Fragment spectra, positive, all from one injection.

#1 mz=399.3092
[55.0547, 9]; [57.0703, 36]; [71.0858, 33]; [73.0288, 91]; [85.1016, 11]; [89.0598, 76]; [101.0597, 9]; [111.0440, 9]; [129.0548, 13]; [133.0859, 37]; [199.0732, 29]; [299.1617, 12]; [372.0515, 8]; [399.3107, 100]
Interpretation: Formula candidates: C23H43O5+ (77% of fragment height). If right, neutral C23H42O5, [M+H]+. Under C23H43O5+: peaks explained: 129.0548 C6H9O3+, 111.0440 C6H7O2+, 101.0597 C5H9O2+, 85.1016 C6H13+, 73.0288 C3H5O2+, 71.0858 C5H11+, 57.0703 C4H9+, 55.0547 C4H7+. RT 7.4 min.

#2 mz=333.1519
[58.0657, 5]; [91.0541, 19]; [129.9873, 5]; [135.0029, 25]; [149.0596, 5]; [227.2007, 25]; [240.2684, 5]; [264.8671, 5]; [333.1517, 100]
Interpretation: Ion formula probably C18H22NO5+. What was isolated is the M+1 isotope of that ion. RT 7.4 min.

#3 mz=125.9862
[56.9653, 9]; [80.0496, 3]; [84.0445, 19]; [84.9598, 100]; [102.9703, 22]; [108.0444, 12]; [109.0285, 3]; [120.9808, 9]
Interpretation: Probably not a sample metabolite as such: calcium adduct ion, CaC3H4NO2+. (p = 0.65). RT 7.7 min.

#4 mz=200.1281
[74.0966, 23] "C4H12N+ (C6H6O3 lost)"; [84.0810, 8] "C5H10N+ (C5H8O3 lost)"; [86.0965, 5] "C5H12N+ (C5H6O3 lost)"; [90.9767, 33]; [100.0759, 9] "C5H10NO+ (C5H8O2 lost)"; [126.0913, 17] "C7H12NO+ (C3H6O2 lost)"; [128.9509, 11]; [131.9745, 15]; [154.0863, 10] "C8H12NO2+ (C2H6O lost)"; [154.1227, 12] "C9H16NO+ (CH2O2 lost)"; [154.1593, 11]; [155.9746, 5]; [182.1174, 27] "C10H16NO2+ (H2O lost)"; [200.1284, 100] "C10H18NO3+ (precursor)"
Interpretation: Composition C10H18NO3+; not identified further. (p = 0.99). RT 7.4 min.

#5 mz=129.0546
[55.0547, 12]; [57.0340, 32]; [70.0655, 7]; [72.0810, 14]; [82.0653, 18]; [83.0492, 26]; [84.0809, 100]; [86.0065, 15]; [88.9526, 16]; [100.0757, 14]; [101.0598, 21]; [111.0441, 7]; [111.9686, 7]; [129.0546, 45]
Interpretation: Mass differences fit CO to 101.0598, CH2O2 to 83.0492, C2H2O3 to 55.0547. Fragments with one fitting formula: 111.0441 C6H7O2+, 101.0598 C5H9O2+, 83.0492 C5H7O+, 57.0340 C3H5O+, 55.0547 C4H7+. RT 7.5 min.

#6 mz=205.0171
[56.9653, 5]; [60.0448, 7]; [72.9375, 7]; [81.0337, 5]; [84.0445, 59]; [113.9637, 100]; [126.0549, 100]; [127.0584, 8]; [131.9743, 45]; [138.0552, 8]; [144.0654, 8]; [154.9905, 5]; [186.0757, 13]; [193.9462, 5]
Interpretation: Reads as inorganic or metal-containing ion. This scan alone may not settle the call. (p = 0.78). RT 7.5 min.

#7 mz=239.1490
[89.0598, 100] "C4H9O2+ (piece *CCOCCO)"; [90.9767, 4]; [133.0860, 34] "C6H13O3+ (piece *CCOCCOCCO)"; [151.0964, 3]; [192.9114, 13]; [210.9221, 10]; [239.1484, 4] "C10H23O6+ (precursor)"
Interpretation: [M+H]+ of C10H22O6, probably pentaethylene glycol, OCCOCCOCCOCCOCCO. Class: Organooxygen compounds. (p = 0.87). RT 7.6 min.
Candidates for C10H22O6 [M+H]+, with the chance of each: pentaethylene glycol, OCCOCCOCCOCCOCCO (0.87); not listed (0.13)

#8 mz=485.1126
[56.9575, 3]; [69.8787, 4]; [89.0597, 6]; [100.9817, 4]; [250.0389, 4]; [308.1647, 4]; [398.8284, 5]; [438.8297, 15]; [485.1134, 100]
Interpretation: Ion formula probably C23H21F3N2NaO3S+. Another ion of the same compound would help confirm this. RT 7.4 min.

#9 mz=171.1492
[72.0446, 44] "C3H6NO+ (C6H13N lost)"; [83.0857, 14] "C6H11+ (C3H8N2O lost)"; [84.0809, 17] "C5H10N+ (C4H9NO lost)"; [88.9527, 77]; [89.0710, 58] "C3H9N2O+ (C6H10 lost)"; [98.0964, 12] "C6H12N+ (C3H7NO lost)"; [100.1120, 28] "C6H14N+ (C3H5NO lost)"; [106.9630, 21]; [112.0756, 11] "C6H10NO+ (C3H9N lost)"; [112.1120, 26] "C7H14N+ (C2H5NO lost)"; [126.0914, 20] "C7H12NO+ (C2H7N lost)"; [128.1069, 13] "C7H14NO+ (C2H5N lost)"; [154.1226, 32] "C9H16NO+ (NH3 lost)"; [171.1492, 100] "C9H19N2O+ (precursor)"
Interpretation: Likely formula C9H18N2O ([M+H]+, ion C9H19N2O+). (p = 0.83). RT 7.7 min.

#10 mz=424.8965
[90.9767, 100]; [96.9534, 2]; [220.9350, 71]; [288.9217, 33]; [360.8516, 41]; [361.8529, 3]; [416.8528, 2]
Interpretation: Reads as inorganic or metal-containing ion. (p = 0.80). RT 7.4 min.

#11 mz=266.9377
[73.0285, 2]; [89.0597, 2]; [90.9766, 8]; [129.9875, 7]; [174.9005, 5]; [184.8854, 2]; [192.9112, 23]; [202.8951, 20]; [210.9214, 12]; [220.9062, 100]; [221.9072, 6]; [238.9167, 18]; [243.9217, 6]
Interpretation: Reads as inorganic or metal-containing ion. (p = 0.80). RT 7.5 min.

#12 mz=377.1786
[67.9730, 2]; [89.0596, 5] "C4H9O2+"; [146.0090, 2]; [227.2007, 51]; [290.8972, 13]; [308.9061, 17]; [377.1785, 100] "C15H30NaO9+ (precursor)"
Interpretation: Ion formula probably C15H30NaO9+. Another ion of the same compound would help confirm this. (p = 0.80). RT 7.4 min.

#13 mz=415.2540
[73.0287, 9] "C3H5O2+"; [87.0441, 4] "C4H7O2+"; [89.0597, 100] "C4H9O2+"; [133.0860, 56] "C6H13O3+"; [177.1127, 12] "C8H17O4+"; [371.2272, 3]
Interpretation: Tentatively Nonaethylene glycol, OCCOCCOCCOCCOCCOCCOCCOCCOCCO (C18H38O10, [M+H]+). Class: Organooxygen compounds. (p = 0.54). RT 7.5 min.
Candidates for C18H38O10 [M+H]+, with the chance of each: Nonaethylene glycol, OCCOCCOCCOCCOCCOCCOCCOCCOCCO (0.54); not listed (0.46)

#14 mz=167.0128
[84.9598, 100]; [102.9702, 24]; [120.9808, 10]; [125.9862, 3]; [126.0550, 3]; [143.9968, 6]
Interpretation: Reads as inorganic or metal-containing ion. (p = 0.80). RT 7.6 min.

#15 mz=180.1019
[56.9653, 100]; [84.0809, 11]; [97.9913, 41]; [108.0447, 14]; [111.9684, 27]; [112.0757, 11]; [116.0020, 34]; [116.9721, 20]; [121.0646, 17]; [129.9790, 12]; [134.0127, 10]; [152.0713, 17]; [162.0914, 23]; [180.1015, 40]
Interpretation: Likely formula C10H13NO2 ([M+H]+, ion C10H14NO2+). Some main peaks are unassigned, so the spectrum may be mixed. RT 7.4 min.

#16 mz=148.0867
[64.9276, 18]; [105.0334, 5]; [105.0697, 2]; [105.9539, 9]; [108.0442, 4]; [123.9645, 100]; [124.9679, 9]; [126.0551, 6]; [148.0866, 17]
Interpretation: Ion formula probably C8H10N3+. This scan alone may not settle the call. Some main peaks are unassigned, so the spectrum may be mixed. RT 7.5 min.

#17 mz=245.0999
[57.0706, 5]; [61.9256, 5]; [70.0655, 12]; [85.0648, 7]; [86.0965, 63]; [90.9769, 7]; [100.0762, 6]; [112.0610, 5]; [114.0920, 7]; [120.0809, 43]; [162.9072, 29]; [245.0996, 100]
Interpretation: Fragments with one fitting formula: 120.0809 C8H10N+, 114.0920 C6H12NO+, 100.0762 C5H10NO+, 86.0965 C5H12N+, 85.0648 C5H9O+, 70.0655 C4H8N+, 57.0706 C4H9+. RT 7.6 min.

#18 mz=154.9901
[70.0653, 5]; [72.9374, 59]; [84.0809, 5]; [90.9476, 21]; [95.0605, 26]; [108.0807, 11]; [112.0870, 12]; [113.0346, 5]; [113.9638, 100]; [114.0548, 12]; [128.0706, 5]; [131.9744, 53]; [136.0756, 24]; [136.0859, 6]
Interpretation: Probably not a sample metabolite as such: iron adduct ion, FeC4H7N2O+. (p = 0.95). RT 7.6 min.

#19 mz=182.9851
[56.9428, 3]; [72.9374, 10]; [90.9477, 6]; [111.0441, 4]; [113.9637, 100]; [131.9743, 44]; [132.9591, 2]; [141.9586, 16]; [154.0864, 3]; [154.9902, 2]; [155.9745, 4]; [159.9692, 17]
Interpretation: Reads as inorganic or metal-containing ion. (p = 0.80). RT 7.5 min.

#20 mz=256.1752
[84.9599, 7]; [89.0597, 100] "C4H9O2+ (C6H17NO4 lost)"; [133.0860, 64] "C6H13O3+ (C4H13NO3 lost)"; [151.0961, 6] "C6H15O4+ (C4H11NO2 lost)"; [158.9274, 13]; [176.9381, 6]; [177.1117, 7] "C8H17O4+ (C2H9NO2 lost)"; [182.0963, 6]; [204.9330, 7]; [228.1217, 11]; [232.9280, 29]; [238.1083, 4]; [239.1488, 77] "C10H23O6+ (NH3 lost)"; [250.9382, 15]
Interpretation: Tentatively pentaethylene glycol, OCCOCCOCCOCCOCCO (C10H22O6, [M+NH4]+). Class: Organooxygen compounds. (p = 0.60). RT 7.6 min.
Candidates for C10H22O6 [M+NH4]+, with the chance of each: pentaethylene glycol, OCCOCCOCCOCCOCCO (0.60); not listed (0.40)

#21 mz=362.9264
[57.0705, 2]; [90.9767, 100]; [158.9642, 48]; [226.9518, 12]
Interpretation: Probably not a sample metabolite as such: salt cluster ion, C5H5O10Na6+. (p = 0.94). RT 7.6 min.

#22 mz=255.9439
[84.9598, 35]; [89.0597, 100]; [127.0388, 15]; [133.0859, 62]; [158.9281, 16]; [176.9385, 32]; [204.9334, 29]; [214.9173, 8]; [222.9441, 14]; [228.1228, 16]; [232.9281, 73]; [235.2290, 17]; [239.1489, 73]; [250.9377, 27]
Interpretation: Reads as inorganic or metal-containing ion. (p = 0.80). RT 7.5 min.

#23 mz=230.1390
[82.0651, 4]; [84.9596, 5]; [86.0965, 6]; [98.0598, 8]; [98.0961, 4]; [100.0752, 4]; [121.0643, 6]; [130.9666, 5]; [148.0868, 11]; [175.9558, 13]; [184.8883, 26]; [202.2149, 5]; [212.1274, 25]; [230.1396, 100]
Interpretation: Ion formula probably C11H20NO4+. RT 7.4 min.

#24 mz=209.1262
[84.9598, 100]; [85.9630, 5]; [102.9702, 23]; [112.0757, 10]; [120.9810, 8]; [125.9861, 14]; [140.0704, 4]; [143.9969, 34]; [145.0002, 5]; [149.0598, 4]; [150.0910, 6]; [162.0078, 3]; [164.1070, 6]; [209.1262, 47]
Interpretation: Ion formula probably C9H18N2NaO2+. Another ion of the same compound would help confirm this. Some main peaks are unassigned, so the spectrum may be mixed. RT 7.6 min.

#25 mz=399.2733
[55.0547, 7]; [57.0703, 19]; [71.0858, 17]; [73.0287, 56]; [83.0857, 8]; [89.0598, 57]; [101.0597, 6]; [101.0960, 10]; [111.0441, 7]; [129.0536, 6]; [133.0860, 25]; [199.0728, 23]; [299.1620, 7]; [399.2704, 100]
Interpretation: Fragments with one fitting formula: 133.0860 C6H13O3+, 111.0441 C6H7O2+, 101.0597 C5H9O2+, 89.0598 C4H9O2+, 83.0857 C6H11+, 73.0287 C3H5O2+, 71.0858 C5H11+, 57.0703 C4H9+, 55.0547 C4H7+. RT 7.5 min.

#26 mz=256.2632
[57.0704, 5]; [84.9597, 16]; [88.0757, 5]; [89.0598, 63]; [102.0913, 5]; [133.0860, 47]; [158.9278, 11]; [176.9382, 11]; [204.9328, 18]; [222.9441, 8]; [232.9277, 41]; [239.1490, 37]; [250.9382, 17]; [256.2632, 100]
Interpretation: Composition C16H34NO+; not identified further. This scan alone may not settle the call. Some main peaks are unassigned, so the spectrum may be mixed. RT 7.5 min.

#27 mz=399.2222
[57.0704, 16] "C4H9+"; [71.0859, 27] "C5H11+"; [73.0287, 100] "C3H5O2+"; [83.0857, 11] "C6H11+"; [85.1013, 12] "C6H13+"; [89.0597, 85] "C4H9O2+"; [111.0439, 12] "C6H7O2+"; [129.0544, 31] "C6H9O3+"; [133.0858, 35] "C6H13O3+"; [147.0651, 16] "C6H11O4+"; [199.0732, 30]; [262.8653, 8]; [271.7441, 8]; [396.1740, 8]
Interpretation: Ion formula probably C17H35O10+. (p = 0.63). RT 7.5 min.
Candidates for C17H34O10 [M+H]+, with the chance of each: O=C(O)CCOCCOCCOCCOCCOCCOCCOCCO (0.36); not listed (0.64)

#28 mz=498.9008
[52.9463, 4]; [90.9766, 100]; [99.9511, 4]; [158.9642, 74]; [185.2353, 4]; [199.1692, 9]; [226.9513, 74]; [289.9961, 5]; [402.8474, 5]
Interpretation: Probably not a sample metabolite as such: salt cluster ion, C7H3O10F6Na6+. (p = 0.96). RT 7.5 min.

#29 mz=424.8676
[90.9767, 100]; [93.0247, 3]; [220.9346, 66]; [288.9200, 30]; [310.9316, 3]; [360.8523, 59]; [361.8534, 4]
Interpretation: Reads as inorganic or metal-containing ion. (p = 0.80). RT 7.6 min.

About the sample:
Mass spectrometer: Q Exactive
Study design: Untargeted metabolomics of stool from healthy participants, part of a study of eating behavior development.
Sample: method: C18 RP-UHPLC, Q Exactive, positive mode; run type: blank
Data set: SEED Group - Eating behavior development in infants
